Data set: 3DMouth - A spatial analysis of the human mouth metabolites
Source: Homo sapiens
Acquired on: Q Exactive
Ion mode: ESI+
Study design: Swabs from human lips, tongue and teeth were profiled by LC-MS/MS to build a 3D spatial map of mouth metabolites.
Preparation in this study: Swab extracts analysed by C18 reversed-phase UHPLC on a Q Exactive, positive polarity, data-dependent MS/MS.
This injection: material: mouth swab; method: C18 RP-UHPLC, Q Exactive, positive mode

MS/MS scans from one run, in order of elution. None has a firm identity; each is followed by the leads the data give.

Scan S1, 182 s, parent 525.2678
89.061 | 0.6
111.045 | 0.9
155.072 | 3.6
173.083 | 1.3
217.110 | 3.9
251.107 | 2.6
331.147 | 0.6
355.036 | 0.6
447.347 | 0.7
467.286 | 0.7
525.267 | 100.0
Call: Tentative composition C22H46KO11+. Another ion of the same compound would help confirm this.

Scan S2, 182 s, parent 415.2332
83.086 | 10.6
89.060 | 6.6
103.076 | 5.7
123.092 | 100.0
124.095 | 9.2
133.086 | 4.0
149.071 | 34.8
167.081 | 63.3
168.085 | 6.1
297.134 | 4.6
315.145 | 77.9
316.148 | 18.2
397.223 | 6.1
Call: Tentative composition C22H31N4O4+.
Peak assignments: 397.223 = C22H29N4O3+ loss of H2O | 315.145 = C16H19N4O3+ | 297.134 = C16H17N4O2+ | 167.081 = C8H11N2O2+ | 149.071 = C8H9N2O+ | 123.092 = C7H11N2+ | 103.076 = C5H11O2+ | 83.086 = C6H11+

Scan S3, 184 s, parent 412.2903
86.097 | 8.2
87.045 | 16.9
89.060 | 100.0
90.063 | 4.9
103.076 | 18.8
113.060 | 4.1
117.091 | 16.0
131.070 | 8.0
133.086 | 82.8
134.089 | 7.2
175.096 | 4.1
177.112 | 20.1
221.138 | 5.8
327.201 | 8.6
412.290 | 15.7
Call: Tentative composition C19H42NO8+.
Peak assignments: 412.290 = C19H42NO8+ precursor | 327.201 = C14H31O8+ loss of C5H11N | 221.138 = C10H21O5+ | 177.112 = C8H17O4+ | 175.096 = C8H15O4+ | 131.070 = C6H11O3+ | 117.091 = C6H13O2+ | 113.060 = C6H9O2+ | 103.076 = C5H11O2+ | 89.060 = C4H9O2+ | 87.045 = C4H7O2+

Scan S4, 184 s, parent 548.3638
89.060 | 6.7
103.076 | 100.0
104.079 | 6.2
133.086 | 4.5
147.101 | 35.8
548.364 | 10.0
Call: Tentatively COCCOCCOCCOCCOCCOCCOCCOCCOCCOCCOCCOC (C24H50O12, [M+NH4]+). Class: Organooxygen compounds.
Peak assignments: 548.364 = C24H54NO12+ precursor | 147.101 = C7H15O3+ | 103.076 = C5H11O2+ | 89.060 = C4H9O2+
Chance of each structure for C24H50O12 [M+NH4]+: COCCOCCOCCOCCOCCOCCOCCOCCOCCOCCOCCOC, p=56% | not listed, p=44%

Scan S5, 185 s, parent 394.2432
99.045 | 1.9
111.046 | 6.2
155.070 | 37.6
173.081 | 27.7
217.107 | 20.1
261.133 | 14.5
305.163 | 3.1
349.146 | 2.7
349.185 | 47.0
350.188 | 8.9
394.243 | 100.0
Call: Tentative composition C18H36NO8+. This scan alone may not settle the call.
Peak assignments: 394.243 = C18H36NO8+ precursor | 349.185 = C16H29O8+ loss of C2H7N | 261.133 = C12H21O6+ | 217.107 = C10H17O5+ | 111.046 = C6H7O2+ | 99.045 = C5H7O2+

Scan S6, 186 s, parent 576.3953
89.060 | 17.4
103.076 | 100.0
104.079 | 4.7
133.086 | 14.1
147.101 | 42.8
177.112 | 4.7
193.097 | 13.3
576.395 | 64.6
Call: Ion C26H58NO12+, likely [M+NH4]+ of C26H54O12; structure open.
Peak assignments: 576.395 = C26H58NO12+ precursor | 177.112 = C8H17O4+ | 147.101 = C7H15O3+ | 103.076 = C5H11O2+ | 89.060 = C4H9O2+
Chance of each structure for C26H54O12 [M+NH4]+: COCCOCCOCCOCCOCCOCCOCCOCCOCCOCCOCCOC(C)C, p=47% | CCCOCCOCCOCCOCCOCCOCCOCCOCCOCCOCCOCCOC, p=10% | CCOCCOCCOCCOCCOCCOCCOCCOCCOCCOCCOCCOCC, p=3% | not listed, p=40%

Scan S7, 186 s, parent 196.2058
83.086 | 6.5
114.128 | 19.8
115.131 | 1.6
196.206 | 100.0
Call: [M+H]+ of C13H25N, probably N,N-Dicyclohexylmethylamine, CN(C1CCCCC1)C1CCCCC1.
Peak assignments: 196.206 = C13H26N+ precursor | 114.128 = C7H16N+ loss of C6H10 | 83.086 = C6H11+
Chance of each structure for C13H25N [M+H]+: N,N-Dicyclohexylmethylamine, CN(C1CCCCC1)C1CCCCC1, p=88% | N-hept-6-enylcyclohexanamine, C=CCCCCCNC1CCCCC1, p=5% | not listed, p=7%

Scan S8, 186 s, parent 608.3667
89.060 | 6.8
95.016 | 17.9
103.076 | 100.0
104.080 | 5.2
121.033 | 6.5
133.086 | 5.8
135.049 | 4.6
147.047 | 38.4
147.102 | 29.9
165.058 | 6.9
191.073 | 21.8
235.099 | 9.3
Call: Tentative composition C26H58NO12S+.
Peak assignments: 191.073 = C8H15O3S+ | 165.058 = C6H13O3S+ | 147.102 = C7H15O3+ | 147.047 = C6H11O2S+ | 135.049 = C5H11O2S+ | 121.033 = C4H9O2S+ | 103.076 = C5H11O2+ | 95.016 = C2H7O2S+ | 89.060 = C4H9O2+
